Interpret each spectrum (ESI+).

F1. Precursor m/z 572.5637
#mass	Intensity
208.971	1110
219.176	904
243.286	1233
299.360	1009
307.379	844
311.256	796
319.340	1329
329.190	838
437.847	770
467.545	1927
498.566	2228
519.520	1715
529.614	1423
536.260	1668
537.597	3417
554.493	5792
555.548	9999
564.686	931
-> Best ion formula, uncertain: C35H74NO4+. A better scan would help confirm this. Elutes at 24.5 min.

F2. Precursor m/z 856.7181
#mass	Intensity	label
184.041	9999	C11H6NO2+
592.589	348
714.721	732
715.706	1080
796.653	1016
813.707	301
814.684	206
-> Best ion formula, uncertain: C50H99NO7P+. A better scan would help confirm this. Elutes at 24.9 min.

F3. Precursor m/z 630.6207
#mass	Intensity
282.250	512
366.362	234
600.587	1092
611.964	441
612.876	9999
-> Composition C42H80NO2+; not identified further. A better scan would help confirm this. Much of the strong signal is not assigned to this ion. Elutes at 24.6 min.

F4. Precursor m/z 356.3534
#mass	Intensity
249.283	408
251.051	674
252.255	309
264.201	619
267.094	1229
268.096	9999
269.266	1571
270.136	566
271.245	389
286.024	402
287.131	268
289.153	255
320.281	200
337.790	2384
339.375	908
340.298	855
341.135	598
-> Best ion formula, uncertain: C22H46NO2+. Much of the strong signal is not assigned to this ion. Elutes at 24.8 min.

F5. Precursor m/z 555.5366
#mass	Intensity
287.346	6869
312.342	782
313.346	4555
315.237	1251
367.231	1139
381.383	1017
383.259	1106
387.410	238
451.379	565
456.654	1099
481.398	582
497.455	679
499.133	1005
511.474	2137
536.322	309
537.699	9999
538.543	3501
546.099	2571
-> Best ion formula, uncertain: C35H71O4+. Another ion of the same compound would help confirm this. Much of the strong signal is not assigned to this ion. Elutes at 24.4 min.

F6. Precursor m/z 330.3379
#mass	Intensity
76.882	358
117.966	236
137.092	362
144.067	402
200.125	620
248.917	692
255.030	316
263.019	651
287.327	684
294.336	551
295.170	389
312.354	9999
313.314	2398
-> Best ion formula, uncertain: C20H44NO2+. Much of the strong signal is not assigned to this ion. Elutes at 24.5 min.

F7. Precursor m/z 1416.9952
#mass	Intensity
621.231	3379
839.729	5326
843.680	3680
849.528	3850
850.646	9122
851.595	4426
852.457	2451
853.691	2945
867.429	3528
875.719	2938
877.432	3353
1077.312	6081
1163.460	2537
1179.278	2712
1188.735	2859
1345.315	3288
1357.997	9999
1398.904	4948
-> Best ion formula, uncertain: C77H144NO17P2+. A better scan would help confirm this. Elutes at 24.7 min.

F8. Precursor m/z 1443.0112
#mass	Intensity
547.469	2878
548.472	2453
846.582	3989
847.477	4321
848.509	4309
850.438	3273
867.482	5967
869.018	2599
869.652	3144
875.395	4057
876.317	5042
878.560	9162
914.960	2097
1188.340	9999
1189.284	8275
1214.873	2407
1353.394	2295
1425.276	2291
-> Best ion formula, uncertain: C79H146NO17P2+. Much of the strong signal is not assigned to this ion. Elutes at 24.9 min.

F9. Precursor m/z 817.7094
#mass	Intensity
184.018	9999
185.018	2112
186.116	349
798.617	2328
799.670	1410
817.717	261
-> Best ion formula, uncertain: C47H96N2O6P+. The selected precursor is its M+2 isotope peak. Elutes at 24.4 min.

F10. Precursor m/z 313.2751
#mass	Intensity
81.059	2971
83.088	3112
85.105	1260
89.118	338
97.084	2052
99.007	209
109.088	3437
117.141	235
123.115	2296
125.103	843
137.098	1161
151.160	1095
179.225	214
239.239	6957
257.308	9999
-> Best ion formula, uncertain: C19H37O3+. Much of the strong signal is not assigned to this ion. Elutes at 24.4 min.

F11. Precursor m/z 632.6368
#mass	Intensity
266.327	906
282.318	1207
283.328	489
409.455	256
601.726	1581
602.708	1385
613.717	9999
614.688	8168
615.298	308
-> Composition C42H82NO2+; not identified further. A better scan would help confirm this. Much of the strong signal is not assigned to this ion. Elutes at 24.6 min.

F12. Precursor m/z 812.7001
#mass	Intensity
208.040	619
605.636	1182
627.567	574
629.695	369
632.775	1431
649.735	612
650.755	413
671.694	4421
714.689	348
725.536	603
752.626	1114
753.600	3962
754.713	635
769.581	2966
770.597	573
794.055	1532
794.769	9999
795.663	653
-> Best ion formula, uncertain: C48H94NO8+. A better scan would help confirm this. Much of the strong signal is not assigned to this ion. Elutes at 24.7 min.

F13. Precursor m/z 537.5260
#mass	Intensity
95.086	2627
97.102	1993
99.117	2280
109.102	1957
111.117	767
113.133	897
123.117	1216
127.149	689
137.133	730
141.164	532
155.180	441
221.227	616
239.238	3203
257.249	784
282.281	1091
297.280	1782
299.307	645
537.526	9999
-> Formula candidates: C35H69O3+ 0.83. Top candidate: [M+H]+ of C35H68O3. Assuming C35H69O3+: fragment formulas: 297.280 C19H37O2+, 257.249 C16H33O2+, 239.238 C16H31O+, 221.227 C16H29+, 155.180 C11H23+, 141.164 C10H21+, 137.133 C10H17+, 127.149 C9H19+, 123.117 C9H15+, 113.133 C8H17+, 111.117 C8H15+, 109.102 C8H13+, 99.117 C7H15+, 97.102 C7H13+, 95.086 C7H11+. Elutes at 24.5 min.

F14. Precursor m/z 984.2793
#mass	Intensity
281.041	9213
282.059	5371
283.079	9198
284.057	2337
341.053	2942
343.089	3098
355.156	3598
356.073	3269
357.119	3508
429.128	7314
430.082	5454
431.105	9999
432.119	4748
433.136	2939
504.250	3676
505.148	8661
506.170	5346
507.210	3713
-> Reads as siloxane background ion. A better scan would help confirm this. Elutes at 24.8 min.

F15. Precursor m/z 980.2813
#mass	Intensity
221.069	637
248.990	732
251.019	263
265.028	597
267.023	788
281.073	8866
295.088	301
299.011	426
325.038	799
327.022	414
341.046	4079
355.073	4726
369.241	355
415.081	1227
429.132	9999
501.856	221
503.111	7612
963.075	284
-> Reads as siloxane background ion. A better scan would help confirm this. Elutes at 24.8 min.

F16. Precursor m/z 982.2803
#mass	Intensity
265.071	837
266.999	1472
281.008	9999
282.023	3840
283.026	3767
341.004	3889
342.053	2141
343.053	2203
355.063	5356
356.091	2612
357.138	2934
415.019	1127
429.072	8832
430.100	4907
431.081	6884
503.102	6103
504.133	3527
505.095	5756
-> Reads as siloxane background ion. A better scan would help confirm this. Elutes at 24.8 min.

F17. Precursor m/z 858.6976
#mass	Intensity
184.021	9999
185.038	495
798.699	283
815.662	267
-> Best ion formula, uncertain: C49H97NO8P+. A better scan would help confirm this. Elutes at 24.9 min.

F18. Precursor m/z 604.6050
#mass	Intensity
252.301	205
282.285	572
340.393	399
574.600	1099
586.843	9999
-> Composition C40H78NO2+; not identified further. A better scan would help confirm this. Much of the strong signal is not assigned to this ion. Elutes at 24.6 min.

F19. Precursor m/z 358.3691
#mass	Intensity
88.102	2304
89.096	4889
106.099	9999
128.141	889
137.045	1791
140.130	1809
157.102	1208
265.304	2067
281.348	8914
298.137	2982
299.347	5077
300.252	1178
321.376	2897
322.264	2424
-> Best ion formula, uncertain: C22H48NO2+. Elutes at 24.9 min.

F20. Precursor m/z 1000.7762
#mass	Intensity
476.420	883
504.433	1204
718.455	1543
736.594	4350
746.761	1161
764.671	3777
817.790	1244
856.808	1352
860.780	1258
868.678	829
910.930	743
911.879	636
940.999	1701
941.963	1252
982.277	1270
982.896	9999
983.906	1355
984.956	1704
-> Best ion formula, uncertain: C60H107NO8P+. A better scan would help confirm this. Elutes at 24.9 min.

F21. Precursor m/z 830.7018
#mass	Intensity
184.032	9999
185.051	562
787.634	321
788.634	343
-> Tentatively the lipid PC O-40:1 (C48H97NO7P, [M]+). Elutes at 25.0 min.

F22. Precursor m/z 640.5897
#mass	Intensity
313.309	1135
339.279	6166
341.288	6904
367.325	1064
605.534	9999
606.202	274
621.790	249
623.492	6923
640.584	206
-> Best ion formula, uncertain: C39H78NO5+. Elutes at 24.4 min.

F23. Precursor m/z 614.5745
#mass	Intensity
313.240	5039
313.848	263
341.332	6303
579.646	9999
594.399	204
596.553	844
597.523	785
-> Best ion formula, uncertain: C37H76NO5+. Much of the strong signal is not assigned to this ion. Elutes at 24.4 min.

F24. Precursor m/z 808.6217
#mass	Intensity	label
95.086	861	C7H11+
120.967	4348
135.117	671	C10H15+
145.998	914
164.009	6611
184.074	1987	C5H15NO4P+
185.078	825
252.270	1227	C17H34N+
264.270	9999	C18H34N+
278.285	3913	C19H36N+
282.280	1070	C18H36NO+
307.301	1778	C21H39O+
363.364	904	C25H47O+
497.302	1449
645.620	2137	C43H81O3+
667.602	1916
765.580	6054
808.612	910
-> Best ion formula, uncertain: C47H87NO7P+. A better scan would help confirm this. Elutes at 25.0 min.

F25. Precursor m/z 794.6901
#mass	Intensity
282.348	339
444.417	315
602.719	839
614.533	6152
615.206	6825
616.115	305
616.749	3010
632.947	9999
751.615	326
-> Best ion formula, uncertain: C48H92NO7+. Much of the strong signal is not assigned to this ion. Elutes at 24.6 min.

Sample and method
Sample origin: Homo sapiens
Mass spectrometer: LTQ Orbitrap Velos
Material: cells
Strain: HEK293T
Treatment: viral protein orf7a plasmid
Time: 48 h
Study: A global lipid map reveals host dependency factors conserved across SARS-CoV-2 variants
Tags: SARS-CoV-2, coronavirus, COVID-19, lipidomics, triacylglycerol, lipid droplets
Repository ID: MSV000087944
